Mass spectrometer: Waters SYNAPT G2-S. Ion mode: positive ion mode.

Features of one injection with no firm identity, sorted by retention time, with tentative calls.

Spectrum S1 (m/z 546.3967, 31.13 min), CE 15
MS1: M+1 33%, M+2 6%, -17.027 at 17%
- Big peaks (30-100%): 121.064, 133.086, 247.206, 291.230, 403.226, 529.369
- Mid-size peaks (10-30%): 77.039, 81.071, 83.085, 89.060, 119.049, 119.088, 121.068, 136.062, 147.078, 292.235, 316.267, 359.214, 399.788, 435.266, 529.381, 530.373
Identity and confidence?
Tentative composition C29H56NO8+. This scan alone may not settle the call.
Possible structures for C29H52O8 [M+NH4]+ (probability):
  CCCCCCCCCc1ccc(OCCOCCOCCOCCOCCOCCOCCO)cc1 (28%)
  other (72%)
Peaks:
  77.039: C6H5+
  81.071: C6H9+
  83.085: C6H11+
  119.049: C8H7O+
  121.064: C8H9O+
  147.078: C10H11O+
  247.206: C17H27O+
  291.230: C19H31O2+
  529.369: C29H53O8+ (loss of NH3)

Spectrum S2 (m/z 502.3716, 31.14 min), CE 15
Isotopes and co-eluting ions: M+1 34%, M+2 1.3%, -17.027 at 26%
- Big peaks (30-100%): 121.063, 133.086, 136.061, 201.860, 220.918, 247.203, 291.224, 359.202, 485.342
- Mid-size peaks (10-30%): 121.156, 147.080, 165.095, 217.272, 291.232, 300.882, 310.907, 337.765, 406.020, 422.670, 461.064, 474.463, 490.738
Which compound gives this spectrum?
Tentative composition C27H52NO7+. This spectrum alone may not be enough to confirm it. Some main peaks are unassigned, so the spectrum may be mixed.

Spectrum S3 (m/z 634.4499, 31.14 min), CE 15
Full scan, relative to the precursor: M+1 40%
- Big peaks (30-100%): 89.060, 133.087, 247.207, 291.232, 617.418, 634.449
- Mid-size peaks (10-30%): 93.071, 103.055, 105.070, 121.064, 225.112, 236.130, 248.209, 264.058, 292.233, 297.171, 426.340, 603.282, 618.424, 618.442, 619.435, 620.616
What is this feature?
Tentative composition C33H64NO10+.
Peaks:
  89.060: C4H9O2+
  93.071: C7H9+
  103.055: C8H7+
  105.070: C8H9+
  121.064: C8H9O+
  225.112: C12H17O4+
  236.130: C13H18NO3+
  247.207: C17H27O+
  291.232: C19H31O2+
  617.418: C33H61O10+ (loss of NH3)
  618.424: C32H60NO10+ (loss of CH4)
  634.449: C33H64NO10+ precursor

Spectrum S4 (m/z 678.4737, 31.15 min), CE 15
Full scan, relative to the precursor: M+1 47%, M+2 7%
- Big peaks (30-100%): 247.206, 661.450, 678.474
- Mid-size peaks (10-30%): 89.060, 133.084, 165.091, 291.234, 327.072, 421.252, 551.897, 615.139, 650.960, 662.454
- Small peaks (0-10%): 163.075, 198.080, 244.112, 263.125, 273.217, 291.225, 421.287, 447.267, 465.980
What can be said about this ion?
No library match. No formula scored well. Losses from the precursor: NH3 to 661.450. Low-mass fragments fit 89.060 C4H9O2+.

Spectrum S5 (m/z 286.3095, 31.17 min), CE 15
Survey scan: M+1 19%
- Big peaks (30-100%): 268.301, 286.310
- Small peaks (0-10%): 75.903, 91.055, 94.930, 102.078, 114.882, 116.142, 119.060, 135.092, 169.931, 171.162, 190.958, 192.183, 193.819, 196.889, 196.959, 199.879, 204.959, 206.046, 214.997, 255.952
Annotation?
Tentative composition C18H40NO+.

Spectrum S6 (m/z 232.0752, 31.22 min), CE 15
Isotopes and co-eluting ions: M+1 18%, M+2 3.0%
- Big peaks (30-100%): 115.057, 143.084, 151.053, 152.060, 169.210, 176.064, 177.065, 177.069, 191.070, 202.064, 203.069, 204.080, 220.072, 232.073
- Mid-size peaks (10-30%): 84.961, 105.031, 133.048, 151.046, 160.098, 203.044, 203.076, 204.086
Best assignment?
Tentative composition C16H10NO+. This spectrum alone may not be enough to confirm it. Some main peaks are unassigned, so the spectrum may be mixed.

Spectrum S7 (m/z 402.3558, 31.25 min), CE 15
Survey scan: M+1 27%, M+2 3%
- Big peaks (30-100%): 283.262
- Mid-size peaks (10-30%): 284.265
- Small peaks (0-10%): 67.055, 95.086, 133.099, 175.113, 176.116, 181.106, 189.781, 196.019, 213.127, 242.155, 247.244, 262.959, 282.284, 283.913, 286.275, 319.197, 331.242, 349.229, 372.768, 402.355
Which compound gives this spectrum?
Tentatively 2-hexadecanoyloxyethyl-bis(2-hydroxyethyl)-methylazanium, CCCCCCCCCCCCCCCC(=O)OCC[N+](C)(CCO)CCO or a related isomer (C23H48NO4, [M]+).
Possible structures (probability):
  2-hexadecanoyloxyethyl-bis(2-hydroxyethyl)-methylazanium, CCCCCCCCCCCCCCCC(=O)OCC[N+](C)(CCO)CCO as [M]+ (68%)
  2-[2-[2-(methylamino)ethoxy]ethoxy]ethyl hexadecanoate, CCCCCCCCCCCCCCCC(=O)OCCOCCOCCNC as [M+H]+ (5%)
  other (27%)
Peaks:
  283.262: C18H35O2+
  402.355: C23H48NO4+ precursor

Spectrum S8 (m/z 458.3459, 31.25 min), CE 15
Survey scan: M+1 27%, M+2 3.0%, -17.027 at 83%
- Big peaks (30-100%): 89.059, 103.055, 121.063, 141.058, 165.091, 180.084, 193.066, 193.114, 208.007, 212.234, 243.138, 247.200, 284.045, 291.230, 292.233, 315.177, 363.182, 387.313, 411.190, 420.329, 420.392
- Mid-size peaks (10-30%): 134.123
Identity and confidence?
Tentative composition C25H48NO6+. This scan alone may not settle the call.
Peaks:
  103.055: C8H7+
  121.063: C8H9O+
  165.091: C10H13O2+
  180.084: C6H14NO5+
  212.234: C14H30N+
  243.138: C16H19O2+
  315.177: C16H27O6+
  420.329: C22H46NO6+ (loss of C3H2)

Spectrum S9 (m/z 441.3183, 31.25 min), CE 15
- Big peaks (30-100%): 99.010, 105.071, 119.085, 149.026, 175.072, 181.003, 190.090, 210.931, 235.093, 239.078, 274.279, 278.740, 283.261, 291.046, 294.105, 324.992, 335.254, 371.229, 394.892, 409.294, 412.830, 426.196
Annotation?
Tentative composition C25H45O6+. Another ion of the same compound would help confirm this. The spectrum may be mixed.

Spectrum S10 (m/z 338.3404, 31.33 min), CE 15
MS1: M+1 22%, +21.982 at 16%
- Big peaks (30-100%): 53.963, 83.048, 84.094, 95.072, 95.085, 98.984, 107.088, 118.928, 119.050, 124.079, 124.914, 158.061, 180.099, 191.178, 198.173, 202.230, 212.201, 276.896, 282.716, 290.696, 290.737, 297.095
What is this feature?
Tentative composition C22H44NO+. This spectrum alone may not be enough to confirm it. Some main peaks are unassigned, so the spectrum may be mixed.

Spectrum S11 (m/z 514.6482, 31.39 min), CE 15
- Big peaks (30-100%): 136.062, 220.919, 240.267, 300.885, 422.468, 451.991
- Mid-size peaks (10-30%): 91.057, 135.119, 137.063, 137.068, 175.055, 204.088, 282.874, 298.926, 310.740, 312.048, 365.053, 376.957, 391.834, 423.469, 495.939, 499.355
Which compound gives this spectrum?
Likely multiply charged ion. Another ion of the same compound would help confirm this. The spectrum may be mixed.

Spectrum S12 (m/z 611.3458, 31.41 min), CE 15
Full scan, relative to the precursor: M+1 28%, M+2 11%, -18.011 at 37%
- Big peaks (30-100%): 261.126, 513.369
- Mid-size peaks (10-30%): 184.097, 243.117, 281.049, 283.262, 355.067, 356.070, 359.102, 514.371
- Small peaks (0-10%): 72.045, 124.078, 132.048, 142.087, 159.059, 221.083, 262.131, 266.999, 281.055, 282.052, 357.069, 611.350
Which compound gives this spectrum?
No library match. No formula scored well. Losses from the precursor: H3PO4 to 513.369. Low-mass fragments fit 72.045 C3H6NO+.

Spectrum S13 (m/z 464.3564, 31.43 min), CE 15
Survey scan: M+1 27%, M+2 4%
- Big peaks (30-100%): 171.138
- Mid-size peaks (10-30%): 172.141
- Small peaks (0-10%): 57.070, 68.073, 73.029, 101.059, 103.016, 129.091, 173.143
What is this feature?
Likely Tetraethylene glycol di(2-ethylhexanoate), CCCCC(CC)C(=O)OCCOCCOCCOCCOC(=O)C(CC)CCCC (C24H46O7, [M+NH4]+).
Possible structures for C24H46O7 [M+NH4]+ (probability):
  Tetraethylene glycol di(2-ethylhexanoate), CCCCC(CC)C(=O)OCCOCCOCCOCCOC(=O)C(CC)CCCC (74%)
  other (26%)
Peaks:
  171.138: C10H19O2+

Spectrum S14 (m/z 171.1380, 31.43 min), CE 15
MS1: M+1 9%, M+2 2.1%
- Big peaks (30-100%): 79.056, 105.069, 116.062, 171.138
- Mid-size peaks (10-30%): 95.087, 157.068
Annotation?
Tentative composition C10H19O2+. May be an in-source fragment.

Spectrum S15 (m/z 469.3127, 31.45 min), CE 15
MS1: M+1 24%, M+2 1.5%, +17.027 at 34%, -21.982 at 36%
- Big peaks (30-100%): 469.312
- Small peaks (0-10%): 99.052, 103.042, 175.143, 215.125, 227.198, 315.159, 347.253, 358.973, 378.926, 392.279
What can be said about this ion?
Tentative composition C24H46NaO7+. Another ion of the same compound would help confirm this.
Peaks:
  227.198: C14H27O2+
  469.312: C24H46NaO7+ precursor
